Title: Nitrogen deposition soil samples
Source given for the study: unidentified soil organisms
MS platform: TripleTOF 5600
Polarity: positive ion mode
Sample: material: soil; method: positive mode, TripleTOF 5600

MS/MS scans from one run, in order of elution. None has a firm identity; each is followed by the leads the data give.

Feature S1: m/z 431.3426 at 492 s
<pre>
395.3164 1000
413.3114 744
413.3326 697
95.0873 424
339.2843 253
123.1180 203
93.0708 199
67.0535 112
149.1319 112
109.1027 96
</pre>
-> Precursor loses H2O to 413.3326. By mass alone: 123.1180 C9H15+, 109.1027 C8H13+, 95.0873 C7H11+, 93.0708 C7H9+.

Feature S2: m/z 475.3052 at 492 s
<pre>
177.0553 1000 C10H9O3+
237.1440 262
145.0266 205
133.0637 172 C9H9O+
189.0921 146 C12H13O2+
107.0491 132 C7H7O+
120.0887 93
91.0538 91 C7H7+
439.3818 89
147.0855 77
</pre>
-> Tentative composition C28H43O6+.
Possible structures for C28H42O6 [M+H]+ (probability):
  COc1cc(C=CC(=O)OCCCCCCCCC=CCCCCCCCC(=O)O)ccc1O (0.16)
  COC(=O)C=CCCCCCCCCCCCCCCOC(=O)C=Cc1ccc(O)c(OC)c1 (0.03)
  none of these (0.81)

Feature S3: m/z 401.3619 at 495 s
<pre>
347.3348 1000 C24H43O+
83.0854 397 C6H11+
69.0709 349 C5H9+
109.1039 299
366.2983 258
365.3383 258
95.0852 245 C7H11+
111.1132 213
133.0998 194 C10H13+
365.3730 193
</pre>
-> C24H49O4+; most likely C24H48O4 as [M+H]+. No structure assigned.
Possible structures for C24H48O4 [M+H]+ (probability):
  11,14-dihydroxytetracosanoic acid, CCCCCCCCCCC(O)CCC(O)CCCCCCCCCC(=O)O (0.05)
  13,16-dihydroxytetracosanoic acid, CCCCCCCCC(O)CCC(O)CCCCCCCCCCCC(=O)O (0.04)
  10,13-dihydroxytetracosanoic acid, CCCCCCCCCCCC(O)CCC(O)CCCCCCCCC(=O)O (0.04)
  14,17-dihydroxytetracosanoic acid, CCCCCCCC(O)CCC(O)CCCCCCCCCCCCC(=O)O (0.03)
  12,15-dihydroxytetracosanoic acid, CCCCCCCCCC(O)CCC(O)CCCCCCCCCCC(=O)O (0.03)
  none of these (0.81)

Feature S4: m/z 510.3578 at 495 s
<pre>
184.0737 1000 C5H15NO4P+
482.3981 201
163.0772 165 C10H11O2+
255.2485 122
313.2696 122
133.0685 115
331.1505 111
181.0874 103 C10H13O3+
267.2491 100
107.0449 95
</pre>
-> Tentative composition C25H53NO7P+.

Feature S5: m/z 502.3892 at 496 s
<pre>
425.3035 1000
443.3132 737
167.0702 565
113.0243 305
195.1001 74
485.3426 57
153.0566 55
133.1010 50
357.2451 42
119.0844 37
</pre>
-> Precursor loses C3H9N to 443.3132. Candidate ion formulas, none certain: C31H52NO4+ 0.77. If C31H52NO4+: assigned ions: 443.3132 C28H43O4+, 425.3035 C28H41O3+, 357.2451 C23H33O3+, 195.1001 C11H15O3+, 167.0702 C9H11O3+, 133.1010 C10H13+, 113.0243 C5H5O3+.

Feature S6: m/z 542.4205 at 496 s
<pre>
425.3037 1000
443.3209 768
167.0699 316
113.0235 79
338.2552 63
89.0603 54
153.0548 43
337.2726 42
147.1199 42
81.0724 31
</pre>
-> Candidate ion formulas, none certain: C34H56NO4+ 0.65. If C34H56NO4+: fragments: 425.3037 C28H41O3+, 337.2726 C21H37O3+, 167.0699 C9H11O3+, 153.0548 C8H9O3+, 113.0235 C5H5O3+.

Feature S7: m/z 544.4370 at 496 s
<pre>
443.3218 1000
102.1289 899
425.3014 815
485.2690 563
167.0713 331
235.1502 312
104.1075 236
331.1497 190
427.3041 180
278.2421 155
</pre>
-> By mass alone: 104.1075 C5H14NO+, 102.1289 C6H16N+. Often a marker: 104.1075 (choline); isomers are possible.

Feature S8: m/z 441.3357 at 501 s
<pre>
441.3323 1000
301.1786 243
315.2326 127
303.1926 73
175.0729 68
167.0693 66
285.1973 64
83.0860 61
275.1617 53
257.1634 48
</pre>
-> By mass alone: 83.0860 C6H11+. Candidate ion formulas, none certain: C24H45N2O5+ 0.20.

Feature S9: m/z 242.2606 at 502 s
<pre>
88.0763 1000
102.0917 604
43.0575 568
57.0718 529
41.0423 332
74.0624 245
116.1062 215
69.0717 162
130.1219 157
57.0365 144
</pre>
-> Not annotated.

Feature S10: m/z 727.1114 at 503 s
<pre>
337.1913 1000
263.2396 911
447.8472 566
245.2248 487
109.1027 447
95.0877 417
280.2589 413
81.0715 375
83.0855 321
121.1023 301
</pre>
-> By mass alone: 121.1023 C9H13+, 109.1027 C8H13+, 83.0855 C6H11+, 81.0715 C6H9+.

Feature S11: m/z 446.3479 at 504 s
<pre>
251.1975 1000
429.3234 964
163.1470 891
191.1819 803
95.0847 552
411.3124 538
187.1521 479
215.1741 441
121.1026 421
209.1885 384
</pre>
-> Precursor loses NH3 to 429.3234, H2O + NH3 to 411.3124. By mass alone: 121.1026 C9H13+.

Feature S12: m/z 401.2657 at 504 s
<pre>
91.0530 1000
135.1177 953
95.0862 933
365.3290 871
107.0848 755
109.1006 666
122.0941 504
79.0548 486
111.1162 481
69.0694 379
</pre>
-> By mass alone: 135.1177 C10H15+, 111.1162 C8H15+, 95.0862 C7H11+, 79.0548 C6H7+, 69.0694 C5H9+. Candidate ion formulas, none certain: C20H37N2O6+ 0.25.

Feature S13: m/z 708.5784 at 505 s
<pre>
429.3217 1000 C24H45O6+
411.3141 731 C24H43O5+
251.2054 481
209.1953 406
191.1812 379 C14H23+
233.1924 374 C16H25O+
429.2461 300
223.1733 280
411.3793 220
393.3048 215
</pre>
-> Tentative composition C42H78NO7+.

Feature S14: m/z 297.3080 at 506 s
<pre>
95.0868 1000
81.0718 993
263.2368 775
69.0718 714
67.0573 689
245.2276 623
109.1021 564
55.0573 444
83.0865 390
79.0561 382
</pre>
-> By mass alone: 95.0868 C7H11+, 83.0865 C6H11+.

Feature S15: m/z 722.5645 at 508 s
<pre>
443.3528 1000
425.3055 319
443.3166 276
722.5546 263
425.3434 241
443.2942 226
389.2738 141
263.2395 128 C18H31O+
280.2702 116
407.2878 111
</pre>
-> Tentative composition C44H77NNaO5+. Another ion of the same compound would help confirm this.
